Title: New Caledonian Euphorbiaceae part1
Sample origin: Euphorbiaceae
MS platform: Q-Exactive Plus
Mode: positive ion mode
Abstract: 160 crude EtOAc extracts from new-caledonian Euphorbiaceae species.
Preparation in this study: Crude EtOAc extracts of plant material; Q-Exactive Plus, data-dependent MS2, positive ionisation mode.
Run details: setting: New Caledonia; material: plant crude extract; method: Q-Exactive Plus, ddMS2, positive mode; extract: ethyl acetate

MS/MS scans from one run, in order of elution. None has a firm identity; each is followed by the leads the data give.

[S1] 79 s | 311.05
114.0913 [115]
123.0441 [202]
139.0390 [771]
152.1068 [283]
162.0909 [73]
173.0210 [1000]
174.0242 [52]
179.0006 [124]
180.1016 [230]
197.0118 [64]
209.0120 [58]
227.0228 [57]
Small ions: 139.0390 C7H7O3+, 123.0441 C7H7O2+.

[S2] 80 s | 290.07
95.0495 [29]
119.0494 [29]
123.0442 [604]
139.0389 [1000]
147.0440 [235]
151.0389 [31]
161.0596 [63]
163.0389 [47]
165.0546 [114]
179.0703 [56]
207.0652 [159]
Small ions: 139.0389 C7H7O3+, 123.0442 C7H7O2+.

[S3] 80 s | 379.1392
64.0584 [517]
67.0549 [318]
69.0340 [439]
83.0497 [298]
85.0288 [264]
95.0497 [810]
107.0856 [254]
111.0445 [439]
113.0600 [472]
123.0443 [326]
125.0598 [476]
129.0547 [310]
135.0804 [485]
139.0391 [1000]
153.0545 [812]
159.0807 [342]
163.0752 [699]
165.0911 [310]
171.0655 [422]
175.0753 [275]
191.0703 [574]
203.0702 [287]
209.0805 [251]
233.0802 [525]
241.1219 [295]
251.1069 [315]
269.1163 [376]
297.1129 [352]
Small ions: 171.0655 C8H11O4+, 153.0545 C8H9O3+, 139.0391 C7H7O3+, 135.0804 C9H11O+, 129.0547 C6H9O3+, 125.0598 C7H9O2+, 123.0443 C7H7O2+, 113.0600 C6H9O2+, 111.0445 C6H7O2+, 107.0856 C8H11+, 95.0497 C6H7O+, 85.0288 C4H5O2+, 83.0497 C5H7O+, 69.0340 C4H5O+.

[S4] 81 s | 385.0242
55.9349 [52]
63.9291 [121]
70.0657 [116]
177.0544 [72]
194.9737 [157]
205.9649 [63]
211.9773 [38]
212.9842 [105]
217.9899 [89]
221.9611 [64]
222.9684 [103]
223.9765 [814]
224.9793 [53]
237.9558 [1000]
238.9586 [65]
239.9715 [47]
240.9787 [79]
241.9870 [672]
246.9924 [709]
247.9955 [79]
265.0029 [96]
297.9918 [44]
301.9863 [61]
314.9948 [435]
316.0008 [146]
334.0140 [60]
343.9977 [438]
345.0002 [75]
Probably not a sample metabolite as such: iron adduct ion, FeC17H15NO6+.

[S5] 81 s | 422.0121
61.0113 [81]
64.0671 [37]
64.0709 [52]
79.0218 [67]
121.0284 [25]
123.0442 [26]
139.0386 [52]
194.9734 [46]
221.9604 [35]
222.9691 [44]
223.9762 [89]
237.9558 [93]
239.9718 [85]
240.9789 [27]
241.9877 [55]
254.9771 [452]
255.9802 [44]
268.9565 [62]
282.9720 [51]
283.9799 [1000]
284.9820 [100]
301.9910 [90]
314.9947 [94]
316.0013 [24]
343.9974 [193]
Reads as inorganic or metal-containing ion.

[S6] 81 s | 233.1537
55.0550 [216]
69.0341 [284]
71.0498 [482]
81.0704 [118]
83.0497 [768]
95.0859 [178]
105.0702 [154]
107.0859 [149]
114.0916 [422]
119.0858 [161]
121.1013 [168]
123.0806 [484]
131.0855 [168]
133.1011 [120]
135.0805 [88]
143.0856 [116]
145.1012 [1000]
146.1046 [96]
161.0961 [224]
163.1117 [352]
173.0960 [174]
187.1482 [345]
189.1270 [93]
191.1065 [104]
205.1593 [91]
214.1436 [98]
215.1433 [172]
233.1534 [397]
Small ions: 163.1117 C11H15O+, 145.1012 C11H13+, 143.0856 C11H11+, 135.0805 C9H11O+, 131.0855 C10H11+, 123.0806 C8H11O+, 119.0858 C9H11+, 107.0859 C8H11+, 105.0702 C8H9+, 95.0859 C7H11+, 83.0497 C5H7O+, 81.0704 C6H9+, 71.0498 C4H7O+, 69.0341 C4H5O+.

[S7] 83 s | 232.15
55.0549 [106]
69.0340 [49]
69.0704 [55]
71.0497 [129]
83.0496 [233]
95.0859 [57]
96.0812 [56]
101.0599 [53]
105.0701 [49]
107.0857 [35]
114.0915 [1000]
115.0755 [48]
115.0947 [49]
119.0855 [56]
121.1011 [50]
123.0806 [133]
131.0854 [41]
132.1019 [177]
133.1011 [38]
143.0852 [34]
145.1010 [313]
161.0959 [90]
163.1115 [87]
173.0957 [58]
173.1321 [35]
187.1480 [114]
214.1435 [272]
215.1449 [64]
Small ions: 96.0812 C6H10N+, 95.0859 C7H11+, 83.0496 C5H7O+, 71.0497 C4H7O+, 69.0704 C5H9+.

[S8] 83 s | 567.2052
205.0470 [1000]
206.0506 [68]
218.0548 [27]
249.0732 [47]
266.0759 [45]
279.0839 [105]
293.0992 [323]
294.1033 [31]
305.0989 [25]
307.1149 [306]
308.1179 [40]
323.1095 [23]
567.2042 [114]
Not annotated.

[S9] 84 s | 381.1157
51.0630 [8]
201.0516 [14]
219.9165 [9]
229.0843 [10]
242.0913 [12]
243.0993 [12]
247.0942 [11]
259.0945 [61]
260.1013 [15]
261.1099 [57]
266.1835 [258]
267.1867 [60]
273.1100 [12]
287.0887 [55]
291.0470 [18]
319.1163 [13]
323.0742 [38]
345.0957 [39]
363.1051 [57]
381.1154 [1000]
Unassigned.

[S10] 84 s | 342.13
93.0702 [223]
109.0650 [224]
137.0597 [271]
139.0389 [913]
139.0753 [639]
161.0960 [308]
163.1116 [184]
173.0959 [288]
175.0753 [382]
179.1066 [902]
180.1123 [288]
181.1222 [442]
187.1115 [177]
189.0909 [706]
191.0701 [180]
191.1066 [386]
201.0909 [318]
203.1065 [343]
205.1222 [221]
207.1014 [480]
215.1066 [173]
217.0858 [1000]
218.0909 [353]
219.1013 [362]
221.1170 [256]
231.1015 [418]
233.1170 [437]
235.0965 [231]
Small ions: 163.1116 C11H15O+, 139.0389 C7H7O3+, 109.0650 C7H9O+, 93.0702 C7H9+.

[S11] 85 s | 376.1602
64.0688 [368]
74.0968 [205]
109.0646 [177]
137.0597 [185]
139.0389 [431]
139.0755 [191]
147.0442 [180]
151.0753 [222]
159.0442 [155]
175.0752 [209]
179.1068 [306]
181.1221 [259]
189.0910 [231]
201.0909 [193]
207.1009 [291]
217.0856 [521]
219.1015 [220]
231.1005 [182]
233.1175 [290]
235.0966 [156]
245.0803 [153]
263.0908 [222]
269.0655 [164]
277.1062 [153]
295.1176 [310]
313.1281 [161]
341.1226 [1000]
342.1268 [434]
Small ions: 139.0389 C7H7O3+, 109.0646 C7H9O+, 74.0968 C4H12N+.

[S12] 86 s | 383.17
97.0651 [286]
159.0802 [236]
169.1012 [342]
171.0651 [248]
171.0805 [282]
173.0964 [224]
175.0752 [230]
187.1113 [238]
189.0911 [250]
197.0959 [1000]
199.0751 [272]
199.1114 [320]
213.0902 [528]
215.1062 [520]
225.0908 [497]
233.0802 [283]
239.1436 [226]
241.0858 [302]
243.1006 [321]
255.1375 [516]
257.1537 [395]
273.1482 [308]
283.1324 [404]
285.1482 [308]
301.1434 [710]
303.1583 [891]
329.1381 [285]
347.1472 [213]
Small ions: 169.1012 C13H13+, 159.0802 C11H11O+, 97.0651 C6H9O+.

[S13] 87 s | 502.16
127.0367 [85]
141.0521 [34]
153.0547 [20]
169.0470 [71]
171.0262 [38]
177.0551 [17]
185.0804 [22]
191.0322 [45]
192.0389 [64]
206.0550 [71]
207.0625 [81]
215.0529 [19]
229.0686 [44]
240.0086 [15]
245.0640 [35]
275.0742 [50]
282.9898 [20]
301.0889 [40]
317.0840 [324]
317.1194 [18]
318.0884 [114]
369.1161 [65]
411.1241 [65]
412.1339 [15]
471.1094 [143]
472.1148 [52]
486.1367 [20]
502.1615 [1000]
Tentatively COc1cc(OC2OC(COC3OCC(O)C(O)C3O)C(O)C(O)C2O)cc(OC)c1OC or a related isomer (C20H30O13, [M+Na]+). The selected precursor is its M+1 isotope peak.

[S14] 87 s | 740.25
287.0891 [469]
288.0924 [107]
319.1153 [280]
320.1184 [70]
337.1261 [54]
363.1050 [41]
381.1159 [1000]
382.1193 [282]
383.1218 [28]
No annotation.

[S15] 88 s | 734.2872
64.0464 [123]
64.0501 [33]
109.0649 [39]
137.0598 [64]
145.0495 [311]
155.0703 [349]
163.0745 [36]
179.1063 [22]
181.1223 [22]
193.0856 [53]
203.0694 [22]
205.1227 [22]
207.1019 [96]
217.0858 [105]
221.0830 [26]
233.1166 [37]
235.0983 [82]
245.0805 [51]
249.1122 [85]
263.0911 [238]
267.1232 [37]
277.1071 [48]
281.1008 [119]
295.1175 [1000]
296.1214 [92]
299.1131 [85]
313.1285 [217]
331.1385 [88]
Small ions: 155.0703 C8H11O3+, 145.0495 C6H9O4+.
